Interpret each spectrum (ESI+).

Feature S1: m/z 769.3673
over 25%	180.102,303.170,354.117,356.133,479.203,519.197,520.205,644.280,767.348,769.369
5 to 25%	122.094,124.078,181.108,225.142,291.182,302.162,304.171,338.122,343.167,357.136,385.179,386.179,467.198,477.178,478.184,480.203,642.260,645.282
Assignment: C39H53N4O12+; most likely C39H52N4O12 as [M+H]+. No structure assigned. Class: Tetrapyrroles and derivatives. Confidence 0.73. Elutes at 4.1 min.
Peak formulas, by exact mass: 180.102 C10H14NO2+ | 291.182 C15H23N4O2+ | 302.162 C17H22N2O3+• | 303.170 C17H23N2O3+ | 343.167 C19H23N2O4+ | 356.133 C16H22NO8+ | 385.179 C26H25O3+ | 467.198 C17H31N4O11+ | 479.203 C23H31N2O9+ | 519.197 C25H31N2O10+ | 520.205 C25H32N2O10+• | 644.280 C32H42N3O11+ (C7H11NO lost) | 769.369 precursor

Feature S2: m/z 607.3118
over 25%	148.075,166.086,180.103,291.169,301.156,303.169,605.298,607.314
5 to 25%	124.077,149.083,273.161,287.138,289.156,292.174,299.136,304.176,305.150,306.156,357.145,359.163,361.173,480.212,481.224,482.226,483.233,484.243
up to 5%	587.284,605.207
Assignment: Best ion formula, uncertain: C33H43N4O7+. Class: Tetrapyrroles and derivatives. Confidence 0.88. Elutes at 4.1 min.
Peak formulas, by exact mass: 148.075 C9H10NO+ | 149.083 C7H9N4+ | 166.086 C9H12NO2+ | 180.103 C10H14NO2+ | 273.161 C16H21N2O2+ | 289.156 C16H21N2O3+ | 291.169 C16H23N2O3+ | 301.156 C17H21N2O3+ | 303.169 C17H23N2O3+ | 304.176 C14H26NO6+ | 305.150 C16H21N2O4+ | 357.145 C19H21N2O5+ | 361.173 C14H25N4O7+ | 480.212 C26H30N3O6+ (C7H13NO lost) | 481.224 C28H33O7+ (C5H10N4 lost) | 482.226 C26H32N3O6+ (C7H11NO lost) | 484.243 C26H34N3O6+ (C7H9NO lost) | 607.314 precursor

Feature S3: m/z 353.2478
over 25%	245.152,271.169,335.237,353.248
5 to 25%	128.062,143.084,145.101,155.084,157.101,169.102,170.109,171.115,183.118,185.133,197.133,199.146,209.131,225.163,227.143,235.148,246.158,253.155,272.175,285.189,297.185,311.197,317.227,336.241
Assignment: The ion is C24H33O2+. Class: Steroids and steroid derivatives. May be an in-source fragment. Confidence 1.00. Elutes at 4.2 min.
Peak formulas, by exact mass: 128.062 C10H8+• | 145.101 C11H13+ | 157.101 C12H13+ (C12H20O2 lost) | 169.102 C13H13+ (C11H20O2 lost) | 170.109 C13H14+• | 183.118 C14H15+ (C10H18O2 lost) | 185.133 C14H17+ (C10H16O2 lost) | 197.133 C15H17+ (C9H16O2 lost) | 225.163 C17H21+ (C7H12O2 lost) | 227.143 C16H19O+ (C8H14O lost) | 235.148 C18H19+ (C6H14O2 lost) | 271.169 C18H23O2+ (C6H10 lost) | 297.185 C20H25O2+ (C4H8 lost) | 317.227 C24H29+ (2 H2O lost) | 335.237 C24H31O+ (H2O lost) | 353.248 precursor

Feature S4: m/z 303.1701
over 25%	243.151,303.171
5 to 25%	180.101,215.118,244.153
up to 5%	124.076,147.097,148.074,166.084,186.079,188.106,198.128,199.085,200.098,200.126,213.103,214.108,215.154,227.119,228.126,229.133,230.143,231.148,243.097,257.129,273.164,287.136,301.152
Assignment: The ion is C17H23N2O3+. A better scan would help confirm this. Elutes at 4.2 min.

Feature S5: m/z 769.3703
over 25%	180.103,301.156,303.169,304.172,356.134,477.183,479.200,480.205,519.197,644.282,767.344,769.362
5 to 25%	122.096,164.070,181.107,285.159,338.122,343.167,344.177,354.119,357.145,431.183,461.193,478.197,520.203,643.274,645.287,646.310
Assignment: Best ion formula, uncertain: C39H53N4O12+. Class: Tetrapyrroles and derivatives. A better scan would help confirm this. Confidence 0.72. Elutes at 4.2 min.
Peak formulas, by exact mass: 122.096 C8H12N+ | 180.103 C10H14NO2+ | 285.159 C17H21N2O2+ | 301.156 C17H21N2O3+ | 303.169 C17H23N2O3+ | 343.167 C22H21N3O+• | 344.177 C22H22N3O+ | 354.119 C16H20NO8+ | 356.134 C16H22NO8+ | 357.145 C19H21N2O5+ | 431.183 C22H27N2O7+ | 461.193 C23H29N2O8+ | 477.183 C18H29N4O11+ | 478.197 C26H28N3O6+ | 519.197 C25H31N2O10+ | 643.274 C34H43O12+ (C5H10N4 lost) | 644.282 C32H42N3O11+ (C7H11NO lost) | 769.362 precursor

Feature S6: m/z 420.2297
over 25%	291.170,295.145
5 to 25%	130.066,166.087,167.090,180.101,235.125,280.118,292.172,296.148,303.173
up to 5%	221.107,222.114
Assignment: Best ion formula, uncertain: C25H30N3O3+. Confidence 0.61. Elutes at 4.4 min.
Peak formulas, by exact mass: 130.066 C9H8N+ | 166.087 C9H12NO2+ | 180.101 C10H14NO2+ | 221.107 C15H13N2+ (C10H17NO3 lost) | 291.170 C16H23N2O3+ (C9H7N lost) | 295.145 C18H19N2O2+ (C7H11NO lost)

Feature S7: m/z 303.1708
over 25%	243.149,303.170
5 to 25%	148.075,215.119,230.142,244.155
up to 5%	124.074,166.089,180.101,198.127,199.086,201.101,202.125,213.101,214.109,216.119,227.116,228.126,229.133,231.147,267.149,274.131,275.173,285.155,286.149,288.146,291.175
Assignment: [M+H]+ of C17H22N2O3; a weak lead is CCC1=C(C)C(=O)NC1=Cc1[nH]c(C)c(CCC(=O)O)c1C or something close to it. Class: Tetrapyrroles and derivatives. Confidence 0.51. Elutes at 4.2 min.
Structure candidates for C17H22N2O3 [M+H]+, most likely first: CCC1=C(C)C(=O)NC1=Cc1[nH]c(C)c(CCC(=O)O)c1C: 10% | CCC1=C(CC)C(=Cc2[nH]cc(CCC(=O)O)c2C)NC1=O: 4% | CCC1=C(C)C(=O)NC1=Cc1cc(C)c(CCCC(=O)O)[nH]1: 3% | something else: 83%
Peak formulas, by exact mass: 148.075 C9H10NO+ (C8H13NO2 lost) | 180.101 C10H14NO2+ (C7H9NO lost) | 198.127 C14H16N+ (C3H7NO3 lost) | 199.086 C12H11N2O+ (C5H12O2 lost) | 229.133 C14H17N2O+ (C3H6O2 lost) | 230.142 C14H18N2O+• | 243.149 C15H19N2O+ (C2H4O2 lost) | 303.170 precursor

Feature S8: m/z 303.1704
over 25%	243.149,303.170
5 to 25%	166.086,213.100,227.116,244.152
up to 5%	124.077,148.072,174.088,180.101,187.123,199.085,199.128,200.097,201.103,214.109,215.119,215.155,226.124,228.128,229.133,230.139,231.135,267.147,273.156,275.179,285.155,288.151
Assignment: [M+H]+ of C17H22N2O3; a weak lead is CCC1=C(C)C(=O)NC1=Cc1[nH]c(C)c(CCC(=O)O)c1C or something close to it. A better scan would help confirm this. Confidence 0.50. Elutes at 4.2 min.
Structure candidates for C17H22N2O3 [M+H]+, most likely first: CCC1=C(C)C(=O)NC1=Cc1[nH]c(C)c(CCC(=O)O)c1C: 21% | CCC1=C(CC)C(=Cc2[nH]cc(CCC(=O)O)c2C)NC1=O: 8% | CCC1=C(C)C(=O)NC1=Cc1cc(C)c(CCCC(=O)O)[nH]1: 6% | CCC1=C(C)C(=Cc2[nH]cc(CCC(=O)OC)c2C)NC1=O: 5% | CCC1=C(C)C(=O)NC1=Cc1[nH]cc(CCC(=O)OC)c1C: 3% | something else: 57%
Peak formulas, by exact mass: 124.077 C7H10NO+ (C10H13NO2 lost) | 166.086 C9H12NO2+ (C8H11NO lost) | 180.101 C10H14NO2+ (C7H9NO lost) | 187.123 C12H15N2+ (C5H8O3 lost) | 201.103 C12H13N2O+ (C5H10O2 lost) | 215.119 C13H15N2O+ (C4H8O2 lost) | 215.155 C14H19N2+ (C3H4O3 lost) | 229.133 C14H17N2O+ (C3H6O2 lost) | 243.149 C15H19N2O+ (C2H4O2 lost) | 303.170 precursor

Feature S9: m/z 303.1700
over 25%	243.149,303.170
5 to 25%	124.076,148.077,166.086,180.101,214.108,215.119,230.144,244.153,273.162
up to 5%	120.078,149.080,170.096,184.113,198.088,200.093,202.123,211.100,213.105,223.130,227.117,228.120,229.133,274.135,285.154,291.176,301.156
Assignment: C17H23N2O3+; most likely C17H22N2O3 as [M+H]+. No structure assigned. A better scan would help confirm this. Confidence 0.89. Elutes at 4.2 min.
Structure candidates for C17H22N2O3 [M+H]+, most likely first: CCC1=C(C)C(=O)NC1=Cc1[nH]c(C)c(CCC(=O)O)c1C: 19% | CCC1=C(C)C(=O)NC1=Cc1cc(C)c(CCCC(=O)O)[nH]1: 9% | CCC1=C(CC)C(=Cc2[nH]cc(CCC(=O)O)c2C)NC1=O: 9% | CC=C1C(=Cc2[nH]cc(CCC(=O)OC)c2C)NC(=O)C1C: 8% | CCC1=C(C)C(=Cc2[nH]cc(CCC(=O)OC)c2C)NC1=O: 4% | something else: 51%
Peak formulas, by exact mass: 124.076 C7H10NO+ (C10H13NO2 lost) | 166.086 C9H12NO2+ (C8H11NO lost) | 170.096 C12H12N+ (C5H11NO3 lost) | 202.123 C13H16NO+ (C4H7NO2 lost) | 215.119 C13H15N2O+ (C4H8O2 lost) | 229.133 C14H17N2O+ (C3H6O2 lost) | 243.149 C15H19N2O+ (C2H4O2 lost) | 303.170 precursor

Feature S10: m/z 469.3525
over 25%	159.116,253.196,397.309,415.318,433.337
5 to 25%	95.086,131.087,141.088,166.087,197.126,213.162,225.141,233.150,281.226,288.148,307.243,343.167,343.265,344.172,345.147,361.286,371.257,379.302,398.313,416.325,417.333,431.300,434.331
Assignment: Best ion formula, uncertain: C27H49O6+. Elutes at 4.2 min.

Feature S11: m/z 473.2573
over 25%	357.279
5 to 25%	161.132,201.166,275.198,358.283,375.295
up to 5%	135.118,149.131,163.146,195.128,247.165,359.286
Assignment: The ion is C24H41O7S+. A better scan would help confirm this. Elutes at 4.4 min.

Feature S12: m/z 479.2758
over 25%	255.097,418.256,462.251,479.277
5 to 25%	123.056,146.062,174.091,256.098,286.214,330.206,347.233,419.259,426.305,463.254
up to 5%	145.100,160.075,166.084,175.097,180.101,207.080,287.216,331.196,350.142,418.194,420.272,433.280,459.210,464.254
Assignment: Best ion formula, uncertain: C25H39N2O7+. Confidence 0.71. Elutes at 4.3 min.
Peak formulas, by exact mass: 123.056 C6H7N2O+ | 174.091 C11H12NO+ | 175.097 C8H15O4+ | 180.101 C10H14NO2+ | 207.080 C15H11O+ | 255.097 C11H15N2O5+ | 330.206 C20H28NO3+ (C5H11NO4 lost) | 347.233 C20H31N2O3+ (C5H8O4 lost) | 462.251 C25H36NO7+ (NH3 lost) | 479.277 precursor

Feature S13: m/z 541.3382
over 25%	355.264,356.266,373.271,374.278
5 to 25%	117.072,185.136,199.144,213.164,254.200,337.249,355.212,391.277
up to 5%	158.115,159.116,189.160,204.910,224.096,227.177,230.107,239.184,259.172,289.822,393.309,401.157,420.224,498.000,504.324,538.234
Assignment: The ion is C29H49O9+. A better scan would help confirm this. Some main peaks are unassigned, so the spectrum may be mixed. Elutes at 4.3 min.

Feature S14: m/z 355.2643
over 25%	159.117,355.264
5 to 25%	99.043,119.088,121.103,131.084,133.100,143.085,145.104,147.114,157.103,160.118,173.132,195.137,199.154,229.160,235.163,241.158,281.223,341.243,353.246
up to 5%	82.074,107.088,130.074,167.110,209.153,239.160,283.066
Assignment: The ion is C24H35O2+. Elutes at 4.2 min.

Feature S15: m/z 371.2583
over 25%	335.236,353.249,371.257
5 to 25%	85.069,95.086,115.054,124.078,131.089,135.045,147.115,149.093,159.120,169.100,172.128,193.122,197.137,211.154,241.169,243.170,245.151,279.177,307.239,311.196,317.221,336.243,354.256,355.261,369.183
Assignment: The ion is C24H35O3+. May be an in-source fragment. Elutes at 4.3 min.

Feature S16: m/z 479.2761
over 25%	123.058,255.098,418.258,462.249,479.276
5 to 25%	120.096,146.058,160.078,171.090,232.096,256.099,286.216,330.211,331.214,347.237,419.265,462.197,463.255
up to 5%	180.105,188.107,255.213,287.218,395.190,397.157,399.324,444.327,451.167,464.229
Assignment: Best ion formula, uncertain: C25H39N2O7+. Confidence 0.71. Elutes at 4.3 min.
Peak formulas, by exact mass: 188.107 C12H14NO+ | 232.096 C13H14NO3+ | 255.098 C11H15N2O5+ | 286.216 C19H28NO+ (C6H11NO6 lost) | 330.211 C23H26N2+• | 331.214 C20H29NO3+• | 418.258 C24H36NO5+ (CH3NO2 lost) | 419.265 C24H37NO5+• | 462.249 C25H36NO7+ (NH3 lost) | 479.276 precursor

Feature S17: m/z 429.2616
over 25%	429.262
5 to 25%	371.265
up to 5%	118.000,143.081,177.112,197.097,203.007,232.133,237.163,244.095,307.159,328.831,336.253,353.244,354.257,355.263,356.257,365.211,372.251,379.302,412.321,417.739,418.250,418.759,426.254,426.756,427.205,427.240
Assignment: Best ion formula, uncertain: C24H38NaO5+. Elutes at 4.2 min.

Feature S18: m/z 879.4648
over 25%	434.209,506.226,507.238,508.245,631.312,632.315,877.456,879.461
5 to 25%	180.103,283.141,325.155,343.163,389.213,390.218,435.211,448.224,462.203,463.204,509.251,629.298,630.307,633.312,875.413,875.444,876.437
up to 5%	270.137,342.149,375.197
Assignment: Best ion formula, uncertain: C42H71O19+. A better scan would help confirm this. Elutes at 4.2 min.

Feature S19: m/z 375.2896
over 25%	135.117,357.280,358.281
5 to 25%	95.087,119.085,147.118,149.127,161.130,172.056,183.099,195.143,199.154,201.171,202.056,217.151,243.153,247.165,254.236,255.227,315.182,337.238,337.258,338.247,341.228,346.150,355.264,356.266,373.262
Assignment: The ion is C24H39O3+. Some main peaks are unassigned, so the spectrum may be mixed. Elutes at 4.4 min.

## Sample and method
Organism or sample type: Homo sapiens
Acquired on: impact
Study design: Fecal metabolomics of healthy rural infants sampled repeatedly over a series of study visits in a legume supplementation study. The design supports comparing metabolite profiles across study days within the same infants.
Run details: clinical group: healthy; material: feces; extract: ethanol-water (9:1); time: day 6; method: C18 reverse phase, ESI positive, Maxis Impact HD
Project: Malawi Legume Study
